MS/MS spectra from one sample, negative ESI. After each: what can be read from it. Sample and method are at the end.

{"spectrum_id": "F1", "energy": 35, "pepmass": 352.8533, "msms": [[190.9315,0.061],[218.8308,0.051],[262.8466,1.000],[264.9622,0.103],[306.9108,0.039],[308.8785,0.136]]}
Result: Reads as inorganic or metal-containing ion. Retention 7.1 min.

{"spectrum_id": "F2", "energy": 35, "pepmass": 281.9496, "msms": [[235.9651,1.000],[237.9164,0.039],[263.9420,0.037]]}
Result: Reads as inorganic or metal-containing ion. Retention 7.1 min.

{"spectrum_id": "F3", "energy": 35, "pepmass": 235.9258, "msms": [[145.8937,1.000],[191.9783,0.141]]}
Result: Reads as inorganic or metal-containing ion. Retention 7.2 min.

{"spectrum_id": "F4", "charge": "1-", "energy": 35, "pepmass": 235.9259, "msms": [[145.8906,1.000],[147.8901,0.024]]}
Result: Reads as inorganic or metal-containing ion. Retention 7.2 min.

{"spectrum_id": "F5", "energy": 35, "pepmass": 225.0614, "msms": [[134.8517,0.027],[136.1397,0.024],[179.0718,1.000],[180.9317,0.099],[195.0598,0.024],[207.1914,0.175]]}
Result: Best ion formula, uncertain: C7H13O8-. A better scan would help confirm this. Some main peaks are unassigned, so the spectrum may be mixed. Retention 7.2 min.

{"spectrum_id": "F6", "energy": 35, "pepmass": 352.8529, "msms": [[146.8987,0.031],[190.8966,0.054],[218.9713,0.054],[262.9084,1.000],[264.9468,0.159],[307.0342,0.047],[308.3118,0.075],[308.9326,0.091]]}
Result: Reads as inorganic or metal-containing ion. Retention 7.2 min.

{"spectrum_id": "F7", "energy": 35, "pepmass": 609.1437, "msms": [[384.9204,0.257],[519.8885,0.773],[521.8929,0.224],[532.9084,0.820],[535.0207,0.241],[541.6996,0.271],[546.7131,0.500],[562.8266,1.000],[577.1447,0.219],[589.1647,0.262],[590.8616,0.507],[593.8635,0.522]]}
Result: Best ion formula, uncertain: C27H29O16-. A better scan would help confirm this. Some main peaks are unassigned, so the spectrum may be mixed. Retention 7.2 min.

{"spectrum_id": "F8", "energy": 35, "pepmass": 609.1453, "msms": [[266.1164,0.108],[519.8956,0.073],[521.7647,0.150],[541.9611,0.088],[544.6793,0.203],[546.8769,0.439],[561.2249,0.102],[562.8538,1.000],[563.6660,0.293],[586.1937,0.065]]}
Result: Best ion formula, uncertain: C27H29O16-. Some main peaks are unassigned, so the spectrum may be mixed. Retention 7.3 min.

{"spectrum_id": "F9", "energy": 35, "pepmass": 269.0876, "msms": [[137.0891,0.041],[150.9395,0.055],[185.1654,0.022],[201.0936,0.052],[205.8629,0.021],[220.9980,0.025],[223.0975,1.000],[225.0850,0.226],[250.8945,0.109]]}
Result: The ion is C9H17O9-. A better scan would help confirm this. Some main peaks are unassigned, so the spectrum may be mixed. Retention 7.3 min.

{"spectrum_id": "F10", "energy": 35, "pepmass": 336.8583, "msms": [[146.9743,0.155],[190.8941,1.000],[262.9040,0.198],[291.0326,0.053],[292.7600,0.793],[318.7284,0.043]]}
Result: Reads as inorganic or metal-containing ion. A better scan would help confirm this. Retention 7.3 min.

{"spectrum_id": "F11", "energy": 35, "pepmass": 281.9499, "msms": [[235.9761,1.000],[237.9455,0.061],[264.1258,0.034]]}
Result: Reads as inorganic or metal-containing ion. Retention 7.3 min.

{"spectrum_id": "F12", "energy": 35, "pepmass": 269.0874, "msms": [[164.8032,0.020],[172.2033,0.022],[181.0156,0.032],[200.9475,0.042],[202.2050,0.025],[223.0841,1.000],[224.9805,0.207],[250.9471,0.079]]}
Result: The ion is C9H17O9-. A better scan would help confirm this. Retention 7.4 min.

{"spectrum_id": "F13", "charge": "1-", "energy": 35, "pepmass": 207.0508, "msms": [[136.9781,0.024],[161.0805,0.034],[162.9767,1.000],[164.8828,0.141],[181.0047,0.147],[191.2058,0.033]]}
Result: Best ion formula, uncertain: C7H11O7-. Some main peaks are unassigned, so the spectrum may be mixed. Retention 7.4 min.

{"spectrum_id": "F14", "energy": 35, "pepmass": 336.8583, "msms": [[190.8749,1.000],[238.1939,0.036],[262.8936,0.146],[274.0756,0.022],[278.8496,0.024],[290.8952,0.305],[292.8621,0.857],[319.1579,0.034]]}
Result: Reads as inorganic or metal-containing ion. Retention 7.4 min.

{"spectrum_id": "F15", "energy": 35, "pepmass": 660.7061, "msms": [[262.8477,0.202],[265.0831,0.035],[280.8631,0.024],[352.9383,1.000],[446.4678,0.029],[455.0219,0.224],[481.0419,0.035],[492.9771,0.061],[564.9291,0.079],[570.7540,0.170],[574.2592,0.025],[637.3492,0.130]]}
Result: Reads as inorganic or metal-containing ion. Retention 7.4 min.

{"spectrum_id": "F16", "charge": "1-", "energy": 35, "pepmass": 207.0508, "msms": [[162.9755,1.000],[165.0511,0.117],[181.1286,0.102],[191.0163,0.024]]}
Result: The ion is C7H11O7-. A better scan would help confirm this. Some main peaks are unassigned, so the spectrum may be mixed. The spectrum may be mixed. Retention 7.4 min.

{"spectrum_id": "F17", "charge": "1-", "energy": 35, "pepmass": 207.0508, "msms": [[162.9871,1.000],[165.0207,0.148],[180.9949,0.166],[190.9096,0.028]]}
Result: The ion is C7H11O7-. A better scan would help confirm this. Retention 7.5 min.

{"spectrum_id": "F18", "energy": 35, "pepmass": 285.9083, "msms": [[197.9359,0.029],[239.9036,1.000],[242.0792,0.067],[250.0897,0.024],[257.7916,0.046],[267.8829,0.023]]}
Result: Reads as inorganic or metal-containing ion. Retention 7.5 min.

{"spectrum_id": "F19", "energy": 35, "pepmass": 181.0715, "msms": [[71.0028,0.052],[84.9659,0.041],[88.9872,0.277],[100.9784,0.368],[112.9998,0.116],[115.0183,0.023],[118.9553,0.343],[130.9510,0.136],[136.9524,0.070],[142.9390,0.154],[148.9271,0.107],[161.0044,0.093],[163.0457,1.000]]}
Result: Best ion formula, uncertain: C6H13O6-. Some main peaks are unassigned, so the spectrum may be mixed. Retention 7.6 min.

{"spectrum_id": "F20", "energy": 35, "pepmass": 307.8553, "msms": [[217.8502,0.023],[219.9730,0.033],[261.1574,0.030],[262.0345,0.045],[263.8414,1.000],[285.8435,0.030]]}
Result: Reads as inorganic or metal-containing ion. Retention 7.6 min.

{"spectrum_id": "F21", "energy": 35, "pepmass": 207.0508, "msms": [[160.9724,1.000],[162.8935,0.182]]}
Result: Best ion formula, uncertain: C7H11O7-. A better scan would help confirm this. Some main peaks are unassigned, so the spectrum may be mixed. The spectrum may be mixed. Retention 7.6 min.

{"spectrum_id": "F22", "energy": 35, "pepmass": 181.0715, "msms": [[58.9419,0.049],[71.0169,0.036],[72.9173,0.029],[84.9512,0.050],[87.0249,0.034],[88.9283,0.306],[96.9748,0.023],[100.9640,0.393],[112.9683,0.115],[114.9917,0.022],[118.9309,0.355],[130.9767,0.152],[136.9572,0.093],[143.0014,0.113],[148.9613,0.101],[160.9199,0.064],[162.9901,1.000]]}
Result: Best ion formula, uncertain: C6H13O6-. A better scan would help confirm this. Some main peaks are unassigned, so the spectrum may be mixed. Retention 7.6 min.

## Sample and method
Listed for the study as a whole: Petroselinum crispum, blank sample
Mass spectrometer: LTQ-FT (Thermo Fisher Scientific)
Sample: organism: Petroselinum crispum; treatment: cultivation shelf grown, 34S labeled; cultivar: Paramount; tissue: root
Project: LC-MS analysis of parsley
